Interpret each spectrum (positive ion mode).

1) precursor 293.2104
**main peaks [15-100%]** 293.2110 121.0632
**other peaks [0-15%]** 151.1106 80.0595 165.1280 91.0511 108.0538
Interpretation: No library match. Ranked ion formulas (unconfirmed): C18H29O3+ (score 0.49, explains 48%). Low-mass fragments fit 151.1106 C10H15O+. RT = 6.3 min

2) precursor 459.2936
**main peaks [15-100%]** 459.2917 [precursor] 401.2876 [C22H41O6+]
**other peaks [0-15%]** 402.2904 175.1481
Interpretation: Ion formula probably C22H44NaO8+. A better scan would help confirm this. RT = 6.7 min

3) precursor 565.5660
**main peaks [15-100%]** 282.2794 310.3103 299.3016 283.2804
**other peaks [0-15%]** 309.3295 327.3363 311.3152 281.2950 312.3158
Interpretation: Ion formula probably C36H73N2O2+. This spectrum alone may not be enough to confirm it. RT = 9.6 min

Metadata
Sample origin: Mus musculus
Mass spectrometer: maXis
Sample: treatment: control (no stimulation); latitude and longitude as deposited: 34.15 N, 118.14 W; material: fecal pellet; time: post-injection day 1; method: C18 UHPLC maXis positive; extract: 50% methanol; genotype: TH-Cre
Dataset: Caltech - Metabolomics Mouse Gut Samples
